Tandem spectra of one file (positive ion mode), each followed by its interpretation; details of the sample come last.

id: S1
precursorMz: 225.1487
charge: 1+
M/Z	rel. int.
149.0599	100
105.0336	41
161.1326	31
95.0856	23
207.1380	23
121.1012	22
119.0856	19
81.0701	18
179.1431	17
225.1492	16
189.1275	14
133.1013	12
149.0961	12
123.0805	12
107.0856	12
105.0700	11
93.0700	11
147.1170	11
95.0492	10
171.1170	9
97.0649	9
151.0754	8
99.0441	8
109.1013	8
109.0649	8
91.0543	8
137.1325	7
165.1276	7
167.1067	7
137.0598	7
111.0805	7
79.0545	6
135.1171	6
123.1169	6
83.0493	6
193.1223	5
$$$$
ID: Ion C13H21O3+, likely [M+H]+ of C13H20O3; structure open. Confidence 0.99. Elutes at 7.9 min.
Annotated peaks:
- 225.1492: precursor
- 207.1380: C13H19O2+ (loss of H2O)
- 193.1223: C12H17O2+ (loss of CH4O)
- 189.1275: C13H17O+ (loss of 2 H2O)
- 179.1431: C12H19O+ (loss of CH2O2)
- 171.1170: C13H15+ (loss of 3 H2O)
- 167.1067: C10H15O2+ (loss of C3H6O)
- 165.1276: C11H17O+ (loss of C2H4O2)
- 161.1326: C12H17+ (loss of CH2O2 + H2O)
- 151.0754: C9H11O2+ (loss of C4H10O)
- 149.0961: C10H13O+ (loss of C3H8O2)
- 147.1170: C11H15+ (loss of C2H6O3)
- 137.1325: C10H17+ (loss of C3H4O3)
- 137.0598: C8H9O2+ (loss of C5H12O)
- 135.1171: C10H15+ (loss of C3H6O3)
- 133.1013: C10H13+ (loss of C3H8O3)
- 123.1169: C9H15+
- 123.0805: C8H11O+
- 121.1012: C9H13+
- 119.0856: C9H11+
- 111.0805: C7H11O+
- 109.1013: C8H13+
- 109.0649: C7H9O+
- 107.0856: C8H11+
- 105.0700: C8H9+
- 105.0336: C7H5O+
- 99.0441: C5H7O2+
- 97.0649: C6H9O+
- 95.0856: C7H11+
- 95.0492: C6H7O+
- 93.0700: C7H9+
- 91.0543: C7H7+
- 83.0493: C5H7O+
- 81.0701: C6H9+
- 79.0545: C6H7+

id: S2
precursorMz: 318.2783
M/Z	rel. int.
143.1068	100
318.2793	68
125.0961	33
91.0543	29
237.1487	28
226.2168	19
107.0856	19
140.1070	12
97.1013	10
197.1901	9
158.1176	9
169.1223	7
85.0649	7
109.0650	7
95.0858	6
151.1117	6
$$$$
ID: Best ion formula, uncertain: C21H36NO+. A better scan would help confirm this. Elutes at 7.9 min.

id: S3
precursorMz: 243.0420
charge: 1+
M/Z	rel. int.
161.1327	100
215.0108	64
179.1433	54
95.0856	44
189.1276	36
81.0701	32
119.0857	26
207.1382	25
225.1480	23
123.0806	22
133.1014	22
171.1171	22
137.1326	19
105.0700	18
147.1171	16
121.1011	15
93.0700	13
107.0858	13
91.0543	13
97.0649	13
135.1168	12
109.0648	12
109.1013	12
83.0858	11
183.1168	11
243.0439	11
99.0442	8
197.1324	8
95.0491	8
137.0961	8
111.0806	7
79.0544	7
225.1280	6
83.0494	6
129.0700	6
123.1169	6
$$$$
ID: Best ion formula, uncertain: C11H12ClO4+. Another ion of the same compound would help confirm this. Elutes at 7.9 min.

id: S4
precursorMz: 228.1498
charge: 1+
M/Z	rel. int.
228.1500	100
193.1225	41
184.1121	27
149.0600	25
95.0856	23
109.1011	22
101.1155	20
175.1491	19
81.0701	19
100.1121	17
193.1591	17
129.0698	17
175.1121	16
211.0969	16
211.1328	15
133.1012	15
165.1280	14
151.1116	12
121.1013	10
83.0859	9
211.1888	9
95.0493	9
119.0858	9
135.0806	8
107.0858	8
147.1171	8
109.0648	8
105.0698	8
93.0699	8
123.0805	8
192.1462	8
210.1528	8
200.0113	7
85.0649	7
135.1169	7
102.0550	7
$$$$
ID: Best ion formula, uncertain: C14H18N3+. Elutes at 7.8 min.

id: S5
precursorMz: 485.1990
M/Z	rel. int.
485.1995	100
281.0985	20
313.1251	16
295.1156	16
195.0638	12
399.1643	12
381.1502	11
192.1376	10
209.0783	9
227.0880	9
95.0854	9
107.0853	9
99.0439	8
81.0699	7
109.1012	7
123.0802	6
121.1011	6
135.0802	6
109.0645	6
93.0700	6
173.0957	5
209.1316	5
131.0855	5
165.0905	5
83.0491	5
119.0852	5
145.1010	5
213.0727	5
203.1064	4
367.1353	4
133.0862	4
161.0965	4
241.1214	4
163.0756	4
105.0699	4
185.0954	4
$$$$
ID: Ion C21H34NaO11+, likely [M+Na]+ of C21H34O11; structure open. Likely class: Carboxylic acids and derivatives. Confidence 0.95. Elutes at 8.0 min.
Annotated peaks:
- 485.1995: precursor
- 399.1643: C19H27O9+ (loss of C2H7NaO2)
- 295.1156: C13H20NaO6+
- 213.0727: C8H14NaO5+
- 209.0783: C9H14NaO4+
- 203.1064: C13H15O2+
- 195.0638: C8H12NaO4+
- 185.0954: C13H13O+
- 173.0957: C12H13O+
- 165.0905: C10H13O2+
- 163.0756: C10H11O2+
- 161.0965: C11H13O+
- 145.1010: C11H13+
- 135.0802: C9H11O+
- 133.0862: C6H13O3+
- 131.0855: C10H11+
- 123.0802: C8H11O+
- 121.1011: C9H13+
- 119.0852: C9H11+
- 109.1012: C8H13+
- 109.0645: C7H9O+
- 107.0853: C8H11+
- 105.0699: C8H9+
- 99.0439: C5H7O2+
- 95.0854: C7H11+
- 93.0700: C7H9+
- 83.0491: C5H7O+
- 81.0699: C6H9+
Ranked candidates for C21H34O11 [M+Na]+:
- COC(=O)CC(C)OC(=O)CC(C)OC(=O)CC(C)OC(=O)CC(C)OC(=O)CC(C)O (in silico), p=13%
- none of these, p=87%

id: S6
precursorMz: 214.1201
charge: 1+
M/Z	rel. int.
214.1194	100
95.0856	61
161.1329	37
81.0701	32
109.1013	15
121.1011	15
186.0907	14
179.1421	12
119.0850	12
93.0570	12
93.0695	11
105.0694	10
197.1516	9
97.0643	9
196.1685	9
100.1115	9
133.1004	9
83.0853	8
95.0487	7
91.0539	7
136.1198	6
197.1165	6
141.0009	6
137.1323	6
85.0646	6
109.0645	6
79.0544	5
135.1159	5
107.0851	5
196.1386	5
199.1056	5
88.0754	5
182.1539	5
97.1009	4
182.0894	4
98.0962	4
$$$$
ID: Best ion formula, uncertain: C12H17NNaO+. A better scan would help confirm this. Confidence 0.79. Elutes at 8.0 min.
Annotated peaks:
- 214.1194: precursor
- 161.1329: C12H17+ (loss of NNaO)
- 137.1323: C10H17+ (loss of C2NNaO)
- 133.1004: C10H13+ (loss of C2H4NNaO)
- 121.1011: C9H13+ (loss of C3H4NNaO)
- 119.0850: C9H11+ (loss of C3H6NNaO)
- 109.1013: C8H13+
- 109.0645: C7H9O+
- 107.0851: C8H11+
- 105.0694: C8H9+
- 100.1115: C6H14N+
- 98.0962: C6H12N+
- 97.1009: C7H13+
- 97.0643: C6H9O+
- 95.0856: C7H11+
- 95.0487: C6H7O+
- 93.0695: C7H9+
- 93.0570: C6H7N+•
- 91.0539: C7H7+
- 88.0754: C4H10NO+
- 85.0646: C5H9O+
- 83.0853: C6H11+
- 81.0701: C6H9+
- 79.0544: C6H7+

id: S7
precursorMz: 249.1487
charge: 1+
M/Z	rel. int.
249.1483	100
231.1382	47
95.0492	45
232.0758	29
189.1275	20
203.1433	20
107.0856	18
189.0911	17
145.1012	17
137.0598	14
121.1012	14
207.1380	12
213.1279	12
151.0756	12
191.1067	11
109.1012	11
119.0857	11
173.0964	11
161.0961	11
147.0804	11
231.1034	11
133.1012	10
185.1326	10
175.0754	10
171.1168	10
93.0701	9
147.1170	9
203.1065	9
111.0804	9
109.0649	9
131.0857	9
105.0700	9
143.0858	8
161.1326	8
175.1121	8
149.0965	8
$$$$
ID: Ion C15H21O3+, likely [M+H]+ of C15H20O3; structure open. Likely class: Prenol lipids. Confidence 0.80. Elutes at 7.8 min.
Annotated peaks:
- 249.1483: precursor
- 231.1382: C15H19O2+ (loss of H2O)
- 213.1279: C15H17O+ (loss of 2 H2O)
- 207.1380: C13H19O2+ (loss of C2H2O)
- 203.1433: C14H19O+ (loss of CH2O2)
- 203.1065: C13H15O2+ (loss of C2H6O)
- 191.1067: C12H15O2+ (loss of C3H6O)
- 189.1275: C13H17O+ (loss of C2H4O2)
- 189.0911: C12H13O2+ (loss of C3H8O)
- 185.1326: C14H17+ (loss of CH2O2 + H2O)
- 175.1121: C12H15O+ (loss of C3H6O2)
- 175.0754: C11H11O2+ (loss of C4H10O)
- 173.0964: C12H13O+ (loss of C3H8O2)
- 171.1168: C13H15+ (loss of C2H6O3)
- 161.1326: C12H17+ (loss of C3H4O3)
- 161.0961: C11H13O+ (loss of C4H8O2)
- 151.0756: C9H11O2+ (loss of C6H10O)
- 149.0965: C10H13O+
- 147.1170: C11H15+
- 147.0804: C10H11O+
- 145.1012: C11H13+
- 143.0858: C11H11+
- 137.0598: C8H9O2+
- 133.1012: C10H13+
- 131.0857: C10H11+
- 121.1012: C9H13+
- 119.0857: C9H11+
- 111.0804: C7H11O+
- 109.1012: C8H13+
- 109.0649: C7H9O+
- 107.0856: C8H11+
- 105.0700: C8H9+
- 95.0492: C6H7O+
- 93.0701: C7H9+

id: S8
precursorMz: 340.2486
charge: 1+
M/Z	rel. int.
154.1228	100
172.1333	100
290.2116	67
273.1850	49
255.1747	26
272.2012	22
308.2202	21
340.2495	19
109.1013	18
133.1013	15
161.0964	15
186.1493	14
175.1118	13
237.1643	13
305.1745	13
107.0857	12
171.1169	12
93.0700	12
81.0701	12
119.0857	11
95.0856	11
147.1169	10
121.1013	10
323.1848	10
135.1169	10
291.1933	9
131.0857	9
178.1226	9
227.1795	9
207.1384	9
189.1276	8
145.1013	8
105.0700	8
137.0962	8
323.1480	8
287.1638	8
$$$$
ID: Ion C19H34NO4+, likely [M+H]+ of C19H33NO4; structure open. Confidence 0.90. Elutes at 7.8 min.
Annotated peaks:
- 340.2495: precursor
- 290.2116: C18H28NO2+ (loss of CH6O2)
- 273.1850: C18H25O2+ (loss of CH9NO2)
- 272.2012: C18H26NO+ (loss of CH8O3)
- 255.1747: C18H23O+ (loss of CH11NO3)
- 237.1643: C18H21+
- 227.1795: C17H23+
- 207.1384: C13H19O2+
- 186.1493: C10H20NO2+
- 178.1226: C11H16NO+
- 175.1118: C12H15O+
- 172.1333: C9H18NO2+
- 171.1169: C13H15+
- 161.0964: C11H13O+
- 154.1228: C9H16NO+
- 147.1169: C11H15+
- 145.1013: C11H13+
- 137.0962: C9H13O+
- 135.1169: C10H15+
- 133.1013: C10H13+
- 131.0857: C10H11+
- 121.1013: C9H13+
- 119.0857: C9H11+
- 109.1013: C8H13+
- 107.0857: C8H11+
- 105.0700: C8H9+
- 95.0856: C7H11+
- 93.0700: C7H9+
- 81.0701: C6H9+

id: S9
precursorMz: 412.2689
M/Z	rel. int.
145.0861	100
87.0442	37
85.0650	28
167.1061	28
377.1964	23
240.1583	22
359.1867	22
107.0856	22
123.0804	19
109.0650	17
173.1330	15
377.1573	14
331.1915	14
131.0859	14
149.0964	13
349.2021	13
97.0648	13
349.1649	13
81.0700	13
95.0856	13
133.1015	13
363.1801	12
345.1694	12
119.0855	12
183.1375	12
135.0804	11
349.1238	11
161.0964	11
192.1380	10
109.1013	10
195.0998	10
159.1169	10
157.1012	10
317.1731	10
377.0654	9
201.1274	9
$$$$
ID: Ion C22H38NO6+, likely [M+NH4]+ of C22H34O6; structure open. A better scan would help confirm this. Confidence 0.90. Elutes at 7.9 min.
Annotated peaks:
- 349.2021: C20H29O5+ (loss of C2H9NO)
- 331.1915: C20H27O4+ (loss of C2H11NO2)
- 201.1274: C14H17O+
- 192.1380: C12H18NO+
- 183.1375: C11H19O2+
- 173.1330: C13H17+
- 167.1061: C10H15O2+
- 161.0964: C11H13O+
- 159.1169: C12H15+
- 157.1012: C12H13+
- 149.0964: C10H13O+
- 145.0861: C7H13O3+
- 135.0804: C9H11O+
- 133.1015: C10H13+
- 131.0859: C10H11+
- 123.0804: C8H11O+
- 119.0855: C9H11+
- 109.1013: C8H13+
- 109.0650: C7H9O+
- 107.0856: C8H11+
- 97.0648: C6H9O+
- 95.0856: C7H11+
- 87.0442: C4H7O2+
- 85.0650: C5H9O+
- 81.0700: C6H9+

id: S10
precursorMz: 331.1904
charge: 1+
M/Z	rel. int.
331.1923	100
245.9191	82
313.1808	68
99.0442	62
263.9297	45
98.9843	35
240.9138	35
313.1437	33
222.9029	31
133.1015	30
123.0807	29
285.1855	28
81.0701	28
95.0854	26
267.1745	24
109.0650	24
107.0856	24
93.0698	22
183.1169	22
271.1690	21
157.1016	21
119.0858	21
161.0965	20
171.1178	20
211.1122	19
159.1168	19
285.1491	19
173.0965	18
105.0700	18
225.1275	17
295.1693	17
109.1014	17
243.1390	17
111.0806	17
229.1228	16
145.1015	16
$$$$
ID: Ion formula C20H27O4+; adduct and structure open. Confidence 1.00. Elutes at 7.9 min.
Annotated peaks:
- 331.1923: precursor
- 313.1808: C20H25O3+ (loss of H2O)
- 295.1693: C20H23O2+ (loss of 2 H2O)
- 285.1855: C19H25O2+ (loss of CH2O2)
- 285.1491: C18H21O3+ (loss of C2H6O)
- 271.1690: C18H23O2+ (loss of C2H4O2)
- 267.1745: C19H23O+ (loss of CH2O2 + H2O)
- 243.1390: C16H19O2+ (loss of C4H8O2)
- 229.1228: C15H17O2+
- 225.1275: C16H17O+
- 211.1122: C15H15O+
- 183.1169: C14H15+
- 173.0965: C12H13O+
- 171.1178: C13H15+
- 161.0965: C11H13O+
- 159.1168: C12H15+
- 157.1016: C12H13+
- 145.1015: C11H13+
- 133.1015: C10H13+
- 123.0807: C8H11O+
- 119.0858: C9H11+
- 111.0806: C7H11O+
- 109.1014: C8H13+
- 109.0650: C7H9O+
- 107.0856: C8H11+
- 105.0700: C8H9+
- 99.0442: C5H7O2+
- 95.0854: C7H11+
- 93.0698: C7H9+
- 81.0701: C6H9+

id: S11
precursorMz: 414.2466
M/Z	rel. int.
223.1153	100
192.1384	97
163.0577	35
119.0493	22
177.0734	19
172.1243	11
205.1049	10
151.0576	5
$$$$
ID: Ranked ion formulas (unconfirmed): C25H36NO2S+, score 0.88. Assuming C25H36NO2S+: main product ions: 223.1153 C13H19OS+, 205.1049 C13H17S+, 192.1384 C12H18NO+, 177.0734 C11H13S+, 163.0577 C10H11S+, 151.0576 C9H11S+, 119.0493 C8H7O+. Elutes at 8.0 min.

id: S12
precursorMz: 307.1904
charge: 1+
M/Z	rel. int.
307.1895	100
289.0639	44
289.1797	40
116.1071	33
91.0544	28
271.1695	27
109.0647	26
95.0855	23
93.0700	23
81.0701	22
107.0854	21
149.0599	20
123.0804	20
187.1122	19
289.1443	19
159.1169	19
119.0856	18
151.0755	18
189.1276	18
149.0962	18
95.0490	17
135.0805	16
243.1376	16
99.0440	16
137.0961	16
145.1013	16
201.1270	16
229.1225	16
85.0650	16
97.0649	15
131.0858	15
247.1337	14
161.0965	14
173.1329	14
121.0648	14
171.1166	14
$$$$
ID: Ion formula C18H27O4+; adduct and structure open. Confidence 0.98. Elutes at 7.9 min.
Annotated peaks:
- 307.1895: precursor
- 289.1797: C18H25O3+ (loss of H2O)
- 271.1695: C18H23O2+ (loss of 2 H2O)
- 247.1337: C15H19O3+ (loss of C3H8O)
- 243.1376: C16H19O2+ (loss of C2H8O2)
- 229.1225: C15H17O2+ (loss of C3H10O2)
- 201.1270: C14H17O+
- 189.1276: C13H17O+
- 187.1122: C13H15O+
- 173.1329: C13H17+
- 171.1166: C13H15+
- 161.0965: C11H13O+
- 159.1169: C12H15+
- 151.0755: C9H11O2+
- 149.0962: C10H13O+
- 149.0599: C9H9O2+
- 145.1013: C11H13+
- 137.0961: C9H13O+
- 135.0805: C9H11O+
- 131.0858: C10H11+
- 123.0804: C8H11O+
- 121.0648: C8H9O+
- 119.0856: C9H11+
- 109.0647: C7H9O+
- 107.0854: C8H11+
- 99.0440: C5H7O2+
- 97.0649: C6H9O+
- 95.0855: C7H11+
- 95.0490: C6H7O+
- 93.0700: C7H9+
- 91.0544: C7H7+
- 85.0650: C5H9O+
- 81.0701: C6H9+

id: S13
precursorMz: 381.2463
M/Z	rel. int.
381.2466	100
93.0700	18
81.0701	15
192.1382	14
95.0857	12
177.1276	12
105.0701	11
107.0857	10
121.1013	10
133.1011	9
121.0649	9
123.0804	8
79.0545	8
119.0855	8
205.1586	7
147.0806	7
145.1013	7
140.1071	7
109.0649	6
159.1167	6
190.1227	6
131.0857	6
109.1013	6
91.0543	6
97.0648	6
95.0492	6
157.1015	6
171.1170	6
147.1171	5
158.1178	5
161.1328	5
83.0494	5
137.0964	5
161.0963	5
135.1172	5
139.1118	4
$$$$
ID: By mass alone: 171.1170 C13H15+, 161.1328 C12H17+, 159.1167 C12H15+, 158.1178 C8H16NO2+, 157.1015 C12H13+, 147.1171 C11H15+, 145.1013 C11H13+, 140.1071 C8H14NO+, 139.1118 C9H15O+, 137.0964 C9H13O+, 135.1172 C10H15+, 133.1011 C10H13+, 131.0857 C10H11+, 123.0804 C8H11O+, 121.1013 C9H13+, 121.0649 C8H9O+, 119.0855 C9H11+, 109.1013 C8H13+, 109.0649 C7H9O+, 107.0857 C8H11+, 105.0701 C8H9+, 97.0648 C6H9O+, 95.0857 C7H11+, 95.0492 C6H7O+, 93.0700 C7H9+, 91.0543 C7H7+, 83.0494 C5H7O+, 81.0701 C6H9+, 79.0545 C6H7+. Commonly read as 91.0543 (benzyl or tropylium), though other structures fit. Elutes at 8.0 min.

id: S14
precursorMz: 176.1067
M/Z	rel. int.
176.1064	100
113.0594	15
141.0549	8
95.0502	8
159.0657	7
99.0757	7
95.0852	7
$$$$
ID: Best ion formula, uncertain: C11H14NO+. A better scan would help confirm this. Elutes at 7.9 min.

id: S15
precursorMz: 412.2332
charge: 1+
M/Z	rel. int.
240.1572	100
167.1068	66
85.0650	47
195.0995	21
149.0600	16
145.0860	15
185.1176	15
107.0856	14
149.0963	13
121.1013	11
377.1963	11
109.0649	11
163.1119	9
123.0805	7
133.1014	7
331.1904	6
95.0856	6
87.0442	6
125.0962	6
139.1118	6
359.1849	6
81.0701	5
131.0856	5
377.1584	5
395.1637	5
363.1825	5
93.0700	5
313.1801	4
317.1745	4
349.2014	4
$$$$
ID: Ion C21H34NO7+, likely [M+NH4]+ of C21H30O7; structure open. Confidence 0.81. Elutes at 7.8 min.
Annotated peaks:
- 377.1963: C21H29O6+ (loss of H2O + NH3)
- 359.1849: C21H27O5+ (loss of 2 H2O + NH3)
- 349.2014: C20H29O5+ (loss of CH5NO2)
- 331.1904: C20H27O4+ (loss of CH7NO3)
- 317.1745: C19H25O4+ (loss of C2H9NO3)
- 313.1801: C20H25O3+ (loss of CH9NO4)
- 185.1176: C10H17O3+
- 167.1068: C10H15O2+
- 163.1119: C11H15O+
- 149.0963: C10H13O+
- 149.0600: C9H9O2+
- 145.0860: C7H13O3+
- 139.1118: C9H15O+
- 133.1014: C10H13+
- 131.0856: C10H11+
- 125.0962: C8H13O+
- 123.0805: C8H11O+
- 121.1013: C9H13+
- 109.0649: C7H9O+
- 107.0856: C8H11+
- 95.0856: C7H11+
- 93.0700: C7H9+
- 87.0442: C4H7O2+
- 85.0650: C5H9O+
- 81.0701: C6H9+

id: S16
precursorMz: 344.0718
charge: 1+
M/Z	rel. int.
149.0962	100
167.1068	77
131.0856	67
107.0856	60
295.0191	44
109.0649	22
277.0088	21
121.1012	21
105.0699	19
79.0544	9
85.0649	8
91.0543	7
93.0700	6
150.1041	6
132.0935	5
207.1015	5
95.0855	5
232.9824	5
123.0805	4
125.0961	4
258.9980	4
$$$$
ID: Ranked ion formulas (unconfirmed): C15H19ClNO4S+, score 0.15. By mass alone: 131.0856 C10H11+, 121.1012 C9H13+, 109.0649 C7H9O+, 107.0856 C8H11+, 105.0699 C8H9+, 93.0700 C7H9+, 91.0543 C7H7+, 85.0649 C5H9O+, 79.0544 C6H7+. Elutes at 8.0 min.

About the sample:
Source given for the study: environmental samples
Instrument: Q Exactive
Study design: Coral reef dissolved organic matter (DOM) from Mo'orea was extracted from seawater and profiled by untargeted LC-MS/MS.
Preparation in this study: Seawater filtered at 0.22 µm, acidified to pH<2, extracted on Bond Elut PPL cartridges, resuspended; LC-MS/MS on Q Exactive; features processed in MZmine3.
Setting: coral reef, Mo'orea
Material: seawater DOM (PPL extract)
Method: Q Exactive LC-MS/MS, PPL extract
Study: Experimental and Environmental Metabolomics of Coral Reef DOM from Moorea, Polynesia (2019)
